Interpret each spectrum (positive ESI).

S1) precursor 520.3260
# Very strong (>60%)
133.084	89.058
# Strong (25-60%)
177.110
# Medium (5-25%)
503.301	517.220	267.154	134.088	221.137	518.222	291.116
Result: Neutral losses: NH3 to 503.301. Low-mass fragments fit 89.058 C4H9O2+. No formula scored well. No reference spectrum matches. RT 3.2 min.

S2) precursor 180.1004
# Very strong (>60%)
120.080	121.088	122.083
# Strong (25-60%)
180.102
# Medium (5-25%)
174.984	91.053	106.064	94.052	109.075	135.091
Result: Neutral losses: C2H4O2 to 120.080. Fragment formulas: 120.080 C8H10N+, 106.064 C7H8N+, 91.053 C7H7+. C10H14NO2+; most likely C10H13NO2 as [M+H]+. No structure assigned. RT 3.2 min.

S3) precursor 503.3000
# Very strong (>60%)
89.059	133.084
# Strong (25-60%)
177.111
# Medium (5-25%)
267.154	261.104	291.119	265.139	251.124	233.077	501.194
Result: Low-mass fragments fit 89.059 C4H9O2+. No formula scored well. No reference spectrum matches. RT 3.2 min.

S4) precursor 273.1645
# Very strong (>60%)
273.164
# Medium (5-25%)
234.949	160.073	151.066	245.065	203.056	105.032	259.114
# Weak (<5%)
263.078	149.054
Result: No formula scored well. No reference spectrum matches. RT 3.3 min.

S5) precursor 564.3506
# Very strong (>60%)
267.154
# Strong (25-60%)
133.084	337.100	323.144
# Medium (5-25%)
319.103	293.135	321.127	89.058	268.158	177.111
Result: Low-mass fragments fit 89.058 C4H9O2+. Candidate ion formulas, none certain: C26H50N3O10+, score 0.11. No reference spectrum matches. RT 3.3 min.

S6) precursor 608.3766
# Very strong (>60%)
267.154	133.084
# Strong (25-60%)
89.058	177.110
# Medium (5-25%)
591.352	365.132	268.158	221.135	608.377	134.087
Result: Neutral losses: NH3 to 591.352. Low-mass fragments fit 89.058 C4H9O2+. No formula scored well. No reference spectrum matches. RT 3.4 min.

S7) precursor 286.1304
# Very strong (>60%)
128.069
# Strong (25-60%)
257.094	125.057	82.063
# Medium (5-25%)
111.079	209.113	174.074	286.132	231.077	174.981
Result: No formula scored well. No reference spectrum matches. RT 3.4 min.

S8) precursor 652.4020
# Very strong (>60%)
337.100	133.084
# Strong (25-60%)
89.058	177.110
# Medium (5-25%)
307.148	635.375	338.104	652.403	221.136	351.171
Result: Neutral losses: NH3 to 635.375. Low-mass fragments fit 89.058 C4H9O2+. Candidate ion formulas, none certain: C35H58NO10+, score 0.22. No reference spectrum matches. RT 3.5 min.

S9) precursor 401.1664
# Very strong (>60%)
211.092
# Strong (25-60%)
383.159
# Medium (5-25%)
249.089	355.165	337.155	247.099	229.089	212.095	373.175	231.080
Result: Candidate ion formulas, none certain: C22H23F2N2O3+, score 0.90. Top candidate: [M+H]+ of C22H22F2N2O3. Assuming C22H23F2N2O3+: fragments: 383.159 C22H21F2N2O2+, 249.089 C17H13O2+. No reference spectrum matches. RT 3.5 min.

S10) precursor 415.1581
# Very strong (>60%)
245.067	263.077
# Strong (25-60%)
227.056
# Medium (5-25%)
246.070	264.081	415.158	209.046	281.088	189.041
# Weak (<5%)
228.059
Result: No formula scored well. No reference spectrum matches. RT 3.5 min.

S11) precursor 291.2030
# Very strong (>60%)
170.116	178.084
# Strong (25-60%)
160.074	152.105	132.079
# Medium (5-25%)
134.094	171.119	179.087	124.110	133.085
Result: Candidate ion formulas, none certain: C12H27N4O4+, score 0.10. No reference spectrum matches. RT 3.5 min.

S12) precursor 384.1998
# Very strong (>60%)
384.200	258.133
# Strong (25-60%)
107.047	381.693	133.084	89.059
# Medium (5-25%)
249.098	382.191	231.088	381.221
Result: Low-mass fragments fit 89.059 C4H9O2+. No formula scored well. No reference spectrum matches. RT 3.6 min.

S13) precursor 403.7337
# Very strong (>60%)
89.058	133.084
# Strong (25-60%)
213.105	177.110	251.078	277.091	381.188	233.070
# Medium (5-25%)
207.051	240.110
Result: Low-mass fragments fit 89.058 C4H9O2+. No formula scored well. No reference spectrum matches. RT 3.6 min.

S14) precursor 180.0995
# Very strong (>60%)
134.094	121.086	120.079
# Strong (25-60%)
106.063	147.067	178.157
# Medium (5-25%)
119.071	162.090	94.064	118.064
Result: Neutral losses: H2O to 162.090, CH2O2 to 134.094, C2H4O2 to 120.079. Candidate ion formulas, none certain: C8H15NNaO2+, score 0.09. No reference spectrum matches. RT 3.6 min.

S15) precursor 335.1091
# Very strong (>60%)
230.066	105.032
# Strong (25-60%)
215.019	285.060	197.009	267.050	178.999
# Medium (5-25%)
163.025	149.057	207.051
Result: Reads as metal adduct ion. RT 3.7 min.

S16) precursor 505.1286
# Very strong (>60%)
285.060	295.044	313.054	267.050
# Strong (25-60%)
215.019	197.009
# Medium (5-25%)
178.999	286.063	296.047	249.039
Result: Candidate ion formulas, none certain: C19H25N2O14+, score 0.27. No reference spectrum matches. RT 3.7 min.

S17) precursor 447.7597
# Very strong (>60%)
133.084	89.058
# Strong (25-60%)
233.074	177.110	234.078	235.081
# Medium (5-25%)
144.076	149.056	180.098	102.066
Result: Low-mass fragments fit 89.058 C4H9O2+. No formula scored well. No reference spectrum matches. RT 3.7 min.

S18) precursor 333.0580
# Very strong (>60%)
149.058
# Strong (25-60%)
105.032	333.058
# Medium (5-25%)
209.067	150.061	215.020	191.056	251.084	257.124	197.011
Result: Candidate ion formulas, none certain: C10H14N4O7P+, score 0.08. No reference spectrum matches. RT 3.9 min.

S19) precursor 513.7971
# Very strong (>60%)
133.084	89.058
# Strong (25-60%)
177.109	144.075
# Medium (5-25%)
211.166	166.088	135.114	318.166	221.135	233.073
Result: Low-mass fragments fit 144.075 C5H10N3O2+, 89.058 C4H9O2+. No formula scored well. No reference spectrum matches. RT 3.9 min.

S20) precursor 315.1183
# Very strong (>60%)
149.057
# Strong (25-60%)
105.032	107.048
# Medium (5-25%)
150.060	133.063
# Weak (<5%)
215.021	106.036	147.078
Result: Candidate ion formulas, none certain: C13H19N2O7+, score 0.25. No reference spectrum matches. RT 3.9 min.

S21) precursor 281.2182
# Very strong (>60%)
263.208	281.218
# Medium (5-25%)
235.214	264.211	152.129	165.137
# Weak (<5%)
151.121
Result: Neutral losses: H2O to 263.208, CH2O2 to 235.214. No formula scored well. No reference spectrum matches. RT 4.1 min.

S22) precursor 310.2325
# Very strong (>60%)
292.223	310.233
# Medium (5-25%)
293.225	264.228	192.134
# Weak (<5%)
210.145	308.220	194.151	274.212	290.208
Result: Neutral losses: H2O to 292.223, CH2O2 to 264.228. No formula scored well. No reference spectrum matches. RT 4.1 min.

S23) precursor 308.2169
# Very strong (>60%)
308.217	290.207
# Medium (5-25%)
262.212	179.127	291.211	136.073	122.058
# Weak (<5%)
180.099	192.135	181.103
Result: Neutral losses: H2O to 290.207, CH2O2 to 262.212. No formula scored well. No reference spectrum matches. RT 4.2 min.

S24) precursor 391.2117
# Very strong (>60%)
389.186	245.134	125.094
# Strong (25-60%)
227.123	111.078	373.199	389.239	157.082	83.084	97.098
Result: Neutral losses: H2O to 373.199. Tentative composition C20H32NaO6+. This scan alone may not settle the call. RT 4.4 min.

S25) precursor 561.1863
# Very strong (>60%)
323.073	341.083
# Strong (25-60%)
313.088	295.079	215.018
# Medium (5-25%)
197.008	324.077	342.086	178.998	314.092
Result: Candidate ion formulas, none certain: C30H29N2O9+, score 0.24. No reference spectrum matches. RT 4.6 min.

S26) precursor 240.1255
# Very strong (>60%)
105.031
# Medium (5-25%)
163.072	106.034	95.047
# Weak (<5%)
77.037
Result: No formula scored well. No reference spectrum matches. RT 4.6 min.

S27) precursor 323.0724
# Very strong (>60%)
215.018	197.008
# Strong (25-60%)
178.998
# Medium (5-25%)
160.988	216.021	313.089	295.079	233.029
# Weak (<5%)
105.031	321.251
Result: Candidate ion formulas, none certain: C10H15N2O10+, score 0.57. Top candidate: [M+H]+ of C10H14N2O10. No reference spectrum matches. RT 4.6 min.

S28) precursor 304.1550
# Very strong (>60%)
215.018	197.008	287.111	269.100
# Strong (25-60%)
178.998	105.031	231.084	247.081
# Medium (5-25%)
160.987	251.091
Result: Tentative composition C15H23NNaO4+. Another ion of the same compound would help confirm this. RT 4.6 min.

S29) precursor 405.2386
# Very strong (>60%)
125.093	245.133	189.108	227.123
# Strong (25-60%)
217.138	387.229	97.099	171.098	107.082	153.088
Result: Neutral losses: H2O to 387.229. No formula scored well. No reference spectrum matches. RT 4.7 min.

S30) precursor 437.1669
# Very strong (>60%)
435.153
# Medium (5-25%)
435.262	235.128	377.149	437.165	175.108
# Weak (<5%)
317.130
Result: Candidate ion formulas, none certain: C19H25N4O8+, score 0.09. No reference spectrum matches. RT 4.7 min.

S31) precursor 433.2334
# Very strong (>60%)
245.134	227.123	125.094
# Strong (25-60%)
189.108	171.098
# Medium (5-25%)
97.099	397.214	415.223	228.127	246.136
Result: Neutral losses: H2O to 415.223, 2 H2O to 397.214. No formula scored well. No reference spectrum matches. RT 4.8 min.

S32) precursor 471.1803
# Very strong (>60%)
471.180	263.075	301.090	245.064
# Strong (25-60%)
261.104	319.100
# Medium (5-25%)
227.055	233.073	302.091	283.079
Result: Candidate ion formulas, none certain: C22H32O9P+, score 0.14. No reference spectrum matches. RT 4.8 min.

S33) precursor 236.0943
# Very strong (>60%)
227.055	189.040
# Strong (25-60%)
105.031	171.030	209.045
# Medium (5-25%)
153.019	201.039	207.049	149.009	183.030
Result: Reads as calcium adduct ion (CaC11H18NO2+). RT 4.8 min.

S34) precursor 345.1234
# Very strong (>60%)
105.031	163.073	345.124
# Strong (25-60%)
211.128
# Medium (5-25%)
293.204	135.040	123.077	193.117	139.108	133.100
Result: No formula scored well. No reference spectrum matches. RT 5.0 min.

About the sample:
Organism or sample type: Homo sapiens
Mass spectrometer: impact
Sample: material: Urine; method: C18 RP-UHPLC, positive mode, Bruker Maxis Impact
Project: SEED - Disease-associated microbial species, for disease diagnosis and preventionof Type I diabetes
